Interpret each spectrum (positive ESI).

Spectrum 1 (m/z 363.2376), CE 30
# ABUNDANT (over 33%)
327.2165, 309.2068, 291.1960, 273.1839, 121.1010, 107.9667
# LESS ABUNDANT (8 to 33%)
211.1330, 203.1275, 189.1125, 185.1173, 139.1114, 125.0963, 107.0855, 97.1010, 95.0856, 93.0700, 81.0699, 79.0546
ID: Neutral losses: 2 H2O to 327.2165, 3 H2O to 309.2068. Small ions: 125.0963 C8H13O+, 121.1010 C9H13+, 107.0855 C8H11+. Elutes at 684 s.

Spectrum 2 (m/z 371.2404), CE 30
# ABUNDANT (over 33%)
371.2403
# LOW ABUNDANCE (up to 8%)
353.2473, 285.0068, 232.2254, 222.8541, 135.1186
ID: The ion is C18H36NaO6+. This ion alone may not settle the call. Elutes at 677 s.

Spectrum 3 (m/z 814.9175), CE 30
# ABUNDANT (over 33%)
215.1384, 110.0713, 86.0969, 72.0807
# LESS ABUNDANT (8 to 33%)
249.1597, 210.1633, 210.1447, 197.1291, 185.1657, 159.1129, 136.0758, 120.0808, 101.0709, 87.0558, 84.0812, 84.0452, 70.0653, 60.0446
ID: Small ions: 110.0713 C5H8N3+, 86.0969 C5H12N+, 72.0807 C4H10N+. The spectrum may be mixed. Elutes at 687 s.

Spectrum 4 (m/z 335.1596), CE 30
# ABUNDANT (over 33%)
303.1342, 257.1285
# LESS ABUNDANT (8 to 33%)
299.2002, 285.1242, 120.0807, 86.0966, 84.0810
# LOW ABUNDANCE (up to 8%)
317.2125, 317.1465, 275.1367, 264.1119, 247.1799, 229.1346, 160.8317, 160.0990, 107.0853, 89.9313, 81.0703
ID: Ion formula probably C17H23N2O5+. Elutes at 682 s.

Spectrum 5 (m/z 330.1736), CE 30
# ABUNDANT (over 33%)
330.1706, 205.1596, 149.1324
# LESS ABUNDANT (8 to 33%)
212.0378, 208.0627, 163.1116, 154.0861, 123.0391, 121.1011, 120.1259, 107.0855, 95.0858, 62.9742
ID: Ion formula probably C16H28NO4S+. Elutes at 687 s.

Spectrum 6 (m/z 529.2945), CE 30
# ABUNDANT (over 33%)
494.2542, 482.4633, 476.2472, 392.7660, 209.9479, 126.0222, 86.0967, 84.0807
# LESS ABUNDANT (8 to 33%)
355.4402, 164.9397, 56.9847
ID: Ion formula probably C26H45N2O7S+. This ion alone may not settle the call. Elutes at 685 s.

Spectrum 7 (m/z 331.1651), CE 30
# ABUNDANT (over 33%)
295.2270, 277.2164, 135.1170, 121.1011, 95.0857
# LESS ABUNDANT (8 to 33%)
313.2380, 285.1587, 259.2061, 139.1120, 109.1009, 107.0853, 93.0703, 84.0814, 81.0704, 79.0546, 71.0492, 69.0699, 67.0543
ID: Ion formula probably C18H23N2O4+. This ion alone may not settle the call. The spectrum may be mixed. Elutes at 676 s.

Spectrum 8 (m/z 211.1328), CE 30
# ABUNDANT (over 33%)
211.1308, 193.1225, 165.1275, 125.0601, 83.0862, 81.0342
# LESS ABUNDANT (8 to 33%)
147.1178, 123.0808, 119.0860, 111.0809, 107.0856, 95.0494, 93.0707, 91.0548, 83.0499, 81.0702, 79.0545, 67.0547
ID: Neutral losses: H2O to 193.1225, CH2O2 to 165.1275, CH2O2 + H2O to 147.1178. Small ions: 165.1275 C11H17O+, 125.0601 C7H9O2+, 83.0862 C6H11+. Elutes at 693 s.

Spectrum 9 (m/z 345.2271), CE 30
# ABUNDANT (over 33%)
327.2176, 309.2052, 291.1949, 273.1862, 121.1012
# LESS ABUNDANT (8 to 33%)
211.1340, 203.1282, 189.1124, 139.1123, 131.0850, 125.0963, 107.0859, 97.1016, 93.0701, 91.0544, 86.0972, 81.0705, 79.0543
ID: Neutral losses: H2O to 327.2176, 2 H2O to 309.2052, 3 H2O to 291.1949. Small ions: 125.0963 C8H13O+, 121.1012 C9H13+, 93.0701 C7H9+. Elutes at 683 s.

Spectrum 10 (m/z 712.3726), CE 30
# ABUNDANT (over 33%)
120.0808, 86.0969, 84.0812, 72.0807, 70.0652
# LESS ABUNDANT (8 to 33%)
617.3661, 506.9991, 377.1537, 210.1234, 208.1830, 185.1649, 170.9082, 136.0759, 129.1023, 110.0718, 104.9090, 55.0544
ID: Ranked ion formulas (unconfirmed): C28H54N7O14+, score 0.14. Small ions: 86.0969 C5H12N+, 72.0807 C4H10N+, 70.0652 C4H8N+. The spectrum may be mixed. Elutes at 676 s.

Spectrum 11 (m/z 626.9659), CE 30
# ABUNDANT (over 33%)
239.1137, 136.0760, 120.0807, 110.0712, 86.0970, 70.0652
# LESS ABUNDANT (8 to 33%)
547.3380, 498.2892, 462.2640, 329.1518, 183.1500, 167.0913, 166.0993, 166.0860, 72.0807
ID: Small ions: 136.0760 C8H10NO+, 120.0807 C8H10N+, 110.0712 C5H8N3+. Elutes at 695 s.

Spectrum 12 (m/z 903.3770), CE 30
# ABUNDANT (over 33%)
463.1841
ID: [2M+Na]+ of C24H28N2O6, probably Diferuloyl putrescine, COc1cc(C=CC(=O)NCCCCNC(=O)C=Cc2ccc(O)c(OC)c2)ccc1O. Class: Cinnamic acids and derivatives. This ion alone may not settle the call. Elutes at 688 s.

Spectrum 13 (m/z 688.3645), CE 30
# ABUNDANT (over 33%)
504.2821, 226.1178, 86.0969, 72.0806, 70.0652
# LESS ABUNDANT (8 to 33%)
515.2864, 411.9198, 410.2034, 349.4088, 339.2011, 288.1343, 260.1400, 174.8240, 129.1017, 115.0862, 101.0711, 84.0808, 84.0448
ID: Small ions: 86.0969 C5H12N+, 72.0806 C4H10N+, 70.0652 C4H8N+. Elutes at 685 s.

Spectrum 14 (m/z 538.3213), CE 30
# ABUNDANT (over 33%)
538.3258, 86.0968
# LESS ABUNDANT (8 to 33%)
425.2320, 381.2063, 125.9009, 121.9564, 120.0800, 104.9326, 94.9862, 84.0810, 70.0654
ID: Small ions: 86.0968 C5H12N+, 84.0810 C5H10N+, 70.0654 C4H8N+. Elutes at 678 s.

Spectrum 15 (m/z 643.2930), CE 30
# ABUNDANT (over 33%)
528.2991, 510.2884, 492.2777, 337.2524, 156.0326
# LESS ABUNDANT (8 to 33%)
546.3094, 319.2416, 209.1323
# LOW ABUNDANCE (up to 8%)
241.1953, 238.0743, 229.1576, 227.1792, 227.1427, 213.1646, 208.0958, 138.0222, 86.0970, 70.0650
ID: Ranked ion formulas (unconfirmed): C25H48N4O13P+, score 0.32. Small ions: 86.0970 C5H12N+. Elutes at 680 s.

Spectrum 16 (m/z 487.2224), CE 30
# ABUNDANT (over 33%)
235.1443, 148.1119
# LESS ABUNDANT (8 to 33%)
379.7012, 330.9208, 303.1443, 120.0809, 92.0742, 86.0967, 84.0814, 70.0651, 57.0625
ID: Ranked ion formulas (unconfirmed): C27H33F2N2O2S+, score 0.49. Small ions: 148.1119 C10H14N+, 86.0967 C5H12N+, 70.0651 C4H8N+. Elutes at 683 s.

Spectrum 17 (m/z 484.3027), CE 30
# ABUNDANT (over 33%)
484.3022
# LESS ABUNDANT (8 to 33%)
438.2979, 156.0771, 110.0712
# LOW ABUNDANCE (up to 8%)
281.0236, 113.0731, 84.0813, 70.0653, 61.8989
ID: C24H42N3O7+; most likely C24H41N3O7 as [M+H]+. No structure assigned. Class: Carboxylic acids and derivatives. Elutes at 681 s.
Chance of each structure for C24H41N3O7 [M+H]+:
- CC(CCCCCCCCCC(=O)NC(Cc1cnc[nH]1)C(=O)O)OC1OC(C)C(O)CC1O (in silico) 0.11
- something else 0.89

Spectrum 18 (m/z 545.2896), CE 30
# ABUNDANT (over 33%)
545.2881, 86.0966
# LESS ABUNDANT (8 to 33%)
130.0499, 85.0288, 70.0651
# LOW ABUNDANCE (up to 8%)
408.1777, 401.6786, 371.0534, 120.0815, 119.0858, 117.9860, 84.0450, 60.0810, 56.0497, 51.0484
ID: Small ions: 130.0499 C5H8NO3+, 86.0966 C5H12N+, 85.0288 C4H5O2+. Elutes at 676 s.

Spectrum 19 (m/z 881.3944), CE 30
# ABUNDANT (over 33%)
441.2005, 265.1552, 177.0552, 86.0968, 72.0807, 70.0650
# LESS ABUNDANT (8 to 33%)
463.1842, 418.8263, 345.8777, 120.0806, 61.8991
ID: The ion at 441.2005 would be the monomer if this is a proton-bound dimer. Small ions: 86.0968 C5H12N+, 72.0807 C4H10N+, 70.0650 C4H8N+. Elutes at 688 s.

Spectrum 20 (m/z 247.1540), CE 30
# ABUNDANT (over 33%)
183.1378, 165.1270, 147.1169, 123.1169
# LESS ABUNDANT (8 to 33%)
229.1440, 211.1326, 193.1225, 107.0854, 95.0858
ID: [M+H]+ of C12H22O5; a weak lead is 5-hydroxydodecanedioic acid, O=C(O)CCCCCCC(O)CCCC(=O)O or something close to it. Elutes at 679 s.
Chance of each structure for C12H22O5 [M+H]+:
- 3-hydroxydodecanedioic acid, O=C(O)CCCCCCCCC(O)CC(=O)O 0.10
- 5-hydroxydodecanedioic acid, O=C(O)CCCCCCC(O)CCCC(=O)O 0.04
- 2-hydroxydodecanedioic acid, O=C(O)CCCCCCCCCC(O)C(=O)O 0.04
- something else 0.82

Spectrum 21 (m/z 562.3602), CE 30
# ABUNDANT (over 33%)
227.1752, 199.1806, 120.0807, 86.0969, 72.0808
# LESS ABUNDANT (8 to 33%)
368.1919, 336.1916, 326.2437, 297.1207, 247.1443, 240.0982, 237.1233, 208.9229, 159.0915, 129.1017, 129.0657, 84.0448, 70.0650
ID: [M+H]+ of C29H47N5O6; a weak lead is CCC(C)C(NC(=O)C(CC(C)C)NC(=O)CNC(=O)C(N)CC(C)C)C(=O)NC(Cc1ccccc1)C(=O)O or something close to it. Elutes at 678 s.

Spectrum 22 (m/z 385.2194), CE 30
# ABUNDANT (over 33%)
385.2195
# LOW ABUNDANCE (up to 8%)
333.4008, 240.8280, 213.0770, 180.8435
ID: The ion is C18H34NaO7+. This ion alone may not settle the call. Elutes at 682 s.

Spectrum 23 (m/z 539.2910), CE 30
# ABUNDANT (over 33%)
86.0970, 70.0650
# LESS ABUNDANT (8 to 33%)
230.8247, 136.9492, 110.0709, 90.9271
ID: Small ions: 110.0709 C5H8N3+, 86.0970 C5H12N+, 70.0650 C4H8N+. Elutes at 689 s.

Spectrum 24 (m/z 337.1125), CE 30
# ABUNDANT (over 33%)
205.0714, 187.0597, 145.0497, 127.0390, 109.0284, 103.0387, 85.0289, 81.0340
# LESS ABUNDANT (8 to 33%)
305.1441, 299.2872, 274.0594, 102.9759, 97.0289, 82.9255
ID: Ion formula probably C13H21O10+. Elutes at 684 s.

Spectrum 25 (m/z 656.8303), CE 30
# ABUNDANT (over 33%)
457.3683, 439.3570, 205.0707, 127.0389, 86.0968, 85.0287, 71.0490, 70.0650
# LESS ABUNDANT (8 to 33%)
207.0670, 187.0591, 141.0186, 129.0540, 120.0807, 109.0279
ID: Small ions: 86.0968 C5H12N+, 85.0287 C4H5O2+, 70.0650 C4H8N+. Elutes at 692 s.

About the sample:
Mass spectrometer: Thermo Q Exactive Orbitrap
This injection: run type: pooled QC; chromatography: Reversed phase; Thermo Hypersil GOLD aQ (100 x 2.1mm,1.9um); material: Feces
Study: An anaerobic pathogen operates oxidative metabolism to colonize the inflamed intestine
